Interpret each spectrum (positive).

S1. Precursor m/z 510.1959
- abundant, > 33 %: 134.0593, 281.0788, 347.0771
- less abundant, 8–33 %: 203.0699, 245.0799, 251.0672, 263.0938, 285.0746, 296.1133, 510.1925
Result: Tentative composition C24H32NO11+. Retention time: 2.7 min.
Annotated peaks: 510.1925: C24H32NO11+ precursor | 347.0771: C17H15O8+ loss of C7H17NO3 | 296.1133: C14H18NO6+ | 285.0746: C16H13O5+ | 263.0938: C17H13NO2+• | 245.0799: C14H13O4+ | 203.0699: C12H11O3+ | 134.0593: C8H8NO+

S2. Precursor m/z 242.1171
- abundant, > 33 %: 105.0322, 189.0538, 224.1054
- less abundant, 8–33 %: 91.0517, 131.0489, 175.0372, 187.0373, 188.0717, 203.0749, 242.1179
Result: Composition C15H16NO2+; not identified further. A better scan would help confirm this. Retention time: 2.7 min.

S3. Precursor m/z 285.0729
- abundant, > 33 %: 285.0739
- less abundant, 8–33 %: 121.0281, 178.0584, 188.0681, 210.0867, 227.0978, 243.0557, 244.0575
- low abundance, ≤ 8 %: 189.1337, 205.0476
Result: Tentative composition C14H14NaO5+. Retention time: 2.7 min.

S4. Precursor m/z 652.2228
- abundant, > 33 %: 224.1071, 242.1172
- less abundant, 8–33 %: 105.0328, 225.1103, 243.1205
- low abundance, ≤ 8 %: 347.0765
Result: Tentative composition C30H38NO15+. Retention time: 2.7 min.
Annotated peaks: 347.0765: C17H15O8+ | 242.1172: C15H16NO2+ | 224.1071: C15H14NO+ | 105.0328: C7H5O+

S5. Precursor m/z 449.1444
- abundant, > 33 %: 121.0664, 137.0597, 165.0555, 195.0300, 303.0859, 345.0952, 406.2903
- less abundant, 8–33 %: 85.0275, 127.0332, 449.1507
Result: Composition C22H25O10+; not identified further. A better scan would help confirm this. Retention time: 2.7 min.

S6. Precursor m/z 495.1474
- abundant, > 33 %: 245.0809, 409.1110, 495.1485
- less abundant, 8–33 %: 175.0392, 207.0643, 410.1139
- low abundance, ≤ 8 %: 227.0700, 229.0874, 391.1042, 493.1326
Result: [M+Na]+ of C21H28O12; probably COc1cc(C=CC(=O)OCC2OC(OC(C)(C)C(=O)O)C(O)C(O)C2O)cc(OC)c1O or a near isomer. Retention time: 2.8 min.
Chance of each structure for C21H28O12 [M+Na]+: 70% COc1cc(C=CC(=O)OCC2OC(OC(C)(C)C(=O)O)C(O)C(O)C2O)cc(OC)c1O | 30% something else
Annotated peaks: 495.1485: C21H28NaO12+ precursor | 245.0809: C14H13O4+ | 227.0700: C14H11O3+ | 207.0643: C11H11O4+ | 175.0392: C10H7O3+

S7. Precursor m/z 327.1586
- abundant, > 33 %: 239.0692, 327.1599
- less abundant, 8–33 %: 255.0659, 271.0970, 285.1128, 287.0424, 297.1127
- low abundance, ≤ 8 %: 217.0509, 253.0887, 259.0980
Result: Tentative composition C20H23O4+. A better scan would help confirm this. Retention time: 2.9 min.

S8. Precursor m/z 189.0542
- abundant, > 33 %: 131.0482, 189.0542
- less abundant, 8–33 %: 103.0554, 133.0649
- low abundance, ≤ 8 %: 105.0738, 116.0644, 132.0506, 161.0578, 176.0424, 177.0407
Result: Ion C11H9O3+, likely [M+H]+ of C11H8O3; structure open. Retention time: 2.9 min.
Chance of each structure for C11H8O3 [M+H]+: 13% 5H-benzo[f][1,3]benzodioxol-6-one, O=C1C=Cc2cc3c(cc2C1)OCO3 | 9% 6H-benzo[g][1,3]benzodioxol-7-one, O=C1C=Cc2c(ccc3c2OCO3)C1 | 9% 6-methylidene-5H-cyclopenta[f][1,3]benzodioxol-7-one, C=C1Cc2cc3c(cc2C1=O)OCO3 | 69% something else
Annotated peaks: 189.0542: C11H9O3+ precursor | 133.0649: C9H9O+ loss of C2O2 | 131.0482: C9H7O+ loss of C2H2O2

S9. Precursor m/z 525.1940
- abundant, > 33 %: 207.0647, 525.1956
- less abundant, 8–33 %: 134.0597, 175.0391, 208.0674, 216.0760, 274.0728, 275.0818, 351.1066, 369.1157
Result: Tentative composition C23H34NaO12+. A better scan would help confirm this. Retention time: 2.9 min.
Chance of each structure for C23H34O12 [M+Na]+: 14% C=CCc1cc(OC)c(OC2OC(COC3OC(C)C(O)C(O)C3O)C(O)C(O)C2O)c(OC)c1 | 3% C=CCc1cc(OC)c(OC2OC(CO)C(O)C(O)C2OC2OC(C)C(O)C(O)C2O)c(OC)c1 | 83% something else
Annotated peaks: 525.1956: C23H34NaO12+ precursor | 351.1066: C17H19O8+ loss of C6H15NaO4 | 216.0760: C11H13NaO3+• | 207.0647: C11H11O4+ | 175.0391: C10H7O3+

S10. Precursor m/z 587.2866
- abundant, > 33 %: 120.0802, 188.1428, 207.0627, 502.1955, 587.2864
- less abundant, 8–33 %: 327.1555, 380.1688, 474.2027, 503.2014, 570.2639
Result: Ion C33H39N4O6+, likely [M+H]+ of C33H38N4O6; structure open. A better scan would help confirm this. Retention time: 3.0 min.
Annotated peaks: 587.2864: C33H39N4O6+ precursor | 502.1955: C28H28N3O6+ loss of C5H11N | 380.1688: C17H24N4O6+• | 327.1555: C15H23N2O6+ | 207.0627: C9H9N3O3+• | 188.1428: C13H18N+ | 120.0802: C8H10N+

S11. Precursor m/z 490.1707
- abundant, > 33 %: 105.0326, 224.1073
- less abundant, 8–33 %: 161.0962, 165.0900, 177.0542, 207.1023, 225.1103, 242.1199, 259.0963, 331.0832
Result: Ion C24H28NO10+, likely [M+H]+ of C24H27NO10; structure open. A better scan would help confirm this. Retention time: 3.0 min.
Chance of each structure for C24H27NO10 [M+H]+: 14% O=C(O)CC(=O)OCC1OC(OC(CNC(=O)c2ccccc2)c2ccccc2)C(O)C(O)C1O (in silico) | 86% something else
Annotated peaks: 259.0963: C15H15O4+ | 224.1073: C15H14NO+ | 177.0542: C10H9O3+ | 165.0900: C10H13O2+ | 161.0962: C11H13O+ | 105.0326: C7H5O+

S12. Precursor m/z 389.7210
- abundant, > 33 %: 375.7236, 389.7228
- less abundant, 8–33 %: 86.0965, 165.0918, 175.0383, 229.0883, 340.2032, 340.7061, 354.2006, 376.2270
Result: Small ions: 86.0965 C5H12N+. Often a marker: 86.0965 (leucine or isoleucine immonium); isomers are possible. Retention time: 3.0 min.

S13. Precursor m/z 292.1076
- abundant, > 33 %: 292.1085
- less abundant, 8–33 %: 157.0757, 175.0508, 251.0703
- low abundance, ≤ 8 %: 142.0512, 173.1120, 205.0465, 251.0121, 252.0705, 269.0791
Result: Tentative composition C17H14N3O2+. A better scan would help confirm this. Retention time: 3.0 min.

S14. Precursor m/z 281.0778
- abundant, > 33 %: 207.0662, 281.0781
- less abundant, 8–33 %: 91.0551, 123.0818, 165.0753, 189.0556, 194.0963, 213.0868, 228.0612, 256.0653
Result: Tentative composition C15H14NaO4+. A better scan would help confirm this. Retention time: 3.0 min.

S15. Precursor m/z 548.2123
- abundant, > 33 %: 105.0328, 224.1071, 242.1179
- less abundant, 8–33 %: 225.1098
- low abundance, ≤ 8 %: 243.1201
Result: Tentative composition C27H34NO11+. This ion alone may not settle the call. Retention time: 3.0 min.
Annotated peaks: 242.1179: C15H16NO2+ | 224.1071: C15H14NO+ | 105.0328: C7H5O+

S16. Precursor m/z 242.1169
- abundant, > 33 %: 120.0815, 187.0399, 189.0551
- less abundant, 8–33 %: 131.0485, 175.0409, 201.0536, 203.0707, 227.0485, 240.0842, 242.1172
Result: Tentative composition C15H16NO2+. Possibly formed in the source. Some main peaks are unassigned, so the spectrum may be mixed. Retention time: 3.1 min.

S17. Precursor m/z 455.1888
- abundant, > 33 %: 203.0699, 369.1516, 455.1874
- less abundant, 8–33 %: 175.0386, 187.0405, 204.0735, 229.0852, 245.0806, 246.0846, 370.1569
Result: Ion C20H32NaO10+, likely [M+Na]+ of C20H32O10; structure open. Retention time: 3.1 min.
Annotated peaks: 455.1874: C20H32NaO10+ precursor | 369.1516: C16H26NaO8+ loss of C4H6O2 | 245.0806: C14H13O4+ | 229.0852: C14H13O3+ | 203.0699: C12H11O3+ | 175.0386: C10H7O3+

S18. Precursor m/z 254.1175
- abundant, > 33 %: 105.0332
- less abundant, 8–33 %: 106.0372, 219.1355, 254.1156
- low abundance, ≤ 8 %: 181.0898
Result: Tentative composition C16H16NO2+. Retention time: 3.1 min.
Annotated peaks: 254.1156: C16H16NO2+ precursor | 105.0332: C7H5O+ loss of C9H11NO

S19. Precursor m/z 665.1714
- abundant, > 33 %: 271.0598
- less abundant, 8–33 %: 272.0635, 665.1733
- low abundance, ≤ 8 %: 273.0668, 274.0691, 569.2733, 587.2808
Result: Tentatively Apigenin 7-(6''-malonylneohesperidoside), CC1OC(OC2C(Oc3cc(O)c4c(=O)cc(-c5ccc(O)cc5)oc4c3)OC(COC(=O)CC(=O)O)C(O)C2O)C(O)C(O)C1O or a related isomer (C30H32O17, [M+H]+). A better scan would help confirm this. Retention time: 3.2 min.
Chance of each structure for C30H32O17 [M+H]+: 26% Apigenin 7-(6''-malonylneohesperidoside), CC1OC(OC2C(Oc3cc(O)c4c(=O)cc(-c5ccc(O)cc5)oc4c3)OC(COC(=O)CC(=O)O)C(O)C2O)C(O)C(O)C1O | 74% something else
Annotated peaks: 665.1733: C30H33O17+ precursor | 271.0598: C15H11O5+

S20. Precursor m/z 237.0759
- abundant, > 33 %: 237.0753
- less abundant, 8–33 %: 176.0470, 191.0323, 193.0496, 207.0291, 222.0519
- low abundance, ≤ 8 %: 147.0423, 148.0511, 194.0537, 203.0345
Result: Composition C12H13O5+; not identified further. A better scan would help confirm this. Retention time: 3.2 min.
Annotated peaks: 237.0753: C12H13O5+ precursor | 222.0519: C11H10O5+• | 207.0291: C10H7O5+ loss of C2H6 | 193.0496: C10H9O4+ loss of C2H4O | 176.0470: C10H8O3+• | 148.0511: C9H8O2+•

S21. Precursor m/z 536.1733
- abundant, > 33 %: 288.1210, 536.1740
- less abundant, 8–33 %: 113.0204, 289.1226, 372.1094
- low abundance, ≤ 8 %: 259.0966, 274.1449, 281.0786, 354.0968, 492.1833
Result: Tentative composition C23H31NNaO12+. A better scan would help confirm this. Retention time: 3.2 min.
Annotated peaks: 536.1740: C23H31NNaO12+ precursor | 492.1833: C22H31NNaO10+ loss of CO2 | 372.1094: C10H23NNaO12+ loss of C13H8 | 281.0786: C15H14NaO4+ | 259.0966: C15H15O4+ | 113.0204: C3H6NaO3+

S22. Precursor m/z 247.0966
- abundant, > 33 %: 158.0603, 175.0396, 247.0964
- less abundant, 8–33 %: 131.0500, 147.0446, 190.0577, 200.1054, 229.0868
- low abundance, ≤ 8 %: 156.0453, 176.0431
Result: Composition C14H15O4+; not identified further. Retention time: 3.3 min.

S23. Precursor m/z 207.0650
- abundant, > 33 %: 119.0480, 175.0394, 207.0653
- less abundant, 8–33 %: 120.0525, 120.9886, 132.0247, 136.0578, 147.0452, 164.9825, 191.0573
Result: Composition C11H11O4+; not identified further. Possibly formed in the source. Retention time: 3.3 min.

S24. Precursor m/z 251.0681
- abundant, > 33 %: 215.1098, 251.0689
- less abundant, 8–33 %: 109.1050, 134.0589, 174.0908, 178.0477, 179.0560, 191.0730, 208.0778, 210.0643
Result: Not annotated. Retention time: 3.3 min.

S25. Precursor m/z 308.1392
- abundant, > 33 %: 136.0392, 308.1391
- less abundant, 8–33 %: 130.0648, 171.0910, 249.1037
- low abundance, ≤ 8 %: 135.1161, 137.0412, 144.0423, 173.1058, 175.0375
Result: Ion C18H18N3O2+, likely [M+H]+ of C18H17N3O2; structure open. Retention time: 3.3 min.
Chance of each structure for C18H17N3O2 [M+H]+: 10% Cc1c(C=NNc2ccc(C(=O)O)cc2)c2ccccc2n1C | 5% Cc1cc(CNC(=O)c2ccc(C)[nH]c2=O)c2ccccc2n1 | 5% C=C(Cc1c[nH]c2ccccc12)NN=Cc1ccc(O)c(O)c1 | 80% something else
Annotated peaks: 308.1391: C18H18N3O2+ precursor | 175.0375: C8H5N3O2+• | 171.0910: C11H11N2+ loss of C7H7NO2 | 136.0392: C7H6NO2+ loss of C11H12N2 | 130.0648: C9H8N+ loss of C9H10N2O2

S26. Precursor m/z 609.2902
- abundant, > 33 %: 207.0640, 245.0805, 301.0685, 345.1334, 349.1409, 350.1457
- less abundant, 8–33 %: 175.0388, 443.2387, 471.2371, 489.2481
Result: Tentative composition C31H45O12+. A better scan would help confirm this. Retention time: 3.4 min.

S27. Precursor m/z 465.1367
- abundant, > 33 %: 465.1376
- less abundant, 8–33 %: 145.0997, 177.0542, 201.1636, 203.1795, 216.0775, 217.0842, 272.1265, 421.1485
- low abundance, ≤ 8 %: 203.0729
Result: Composition C20H26NaO11+; not identified further. A better scan would help confirm this. Retention time: 3.4 min.

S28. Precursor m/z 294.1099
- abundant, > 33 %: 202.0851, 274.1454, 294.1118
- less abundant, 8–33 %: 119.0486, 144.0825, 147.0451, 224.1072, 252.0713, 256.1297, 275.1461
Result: Unknown. Retention time: 3.4 min.

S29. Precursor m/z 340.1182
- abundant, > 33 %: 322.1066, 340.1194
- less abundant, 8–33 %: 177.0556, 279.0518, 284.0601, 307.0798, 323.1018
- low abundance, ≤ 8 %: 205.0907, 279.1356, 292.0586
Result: Precursor loses H2O to 322.1066. Retention time: 3.4 min.

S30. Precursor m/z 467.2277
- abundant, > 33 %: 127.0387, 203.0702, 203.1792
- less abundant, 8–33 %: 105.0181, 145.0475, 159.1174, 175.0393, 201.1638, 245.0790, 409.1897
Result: Tentative composition C24H35O9+. Retention time: 3.5 min.
Annotated peaks: 203.1792: C15H23+ | 203.0702: C12H11O3+ | 201.1638: C15H21+ | 175.0393: C10H7O3+ | 159.1174: C12H15+ | 127.0387: C6H7O3+ | 105.0181: C3H5O4+

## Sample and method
Source: Citrus sinensis
Acquired on: maXis 4G
Preparation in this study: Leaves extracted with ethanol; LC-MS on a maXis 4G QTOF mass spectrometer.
Extract: ethanol
Method: maXis 4G LC-MS
Material: leaf
Study: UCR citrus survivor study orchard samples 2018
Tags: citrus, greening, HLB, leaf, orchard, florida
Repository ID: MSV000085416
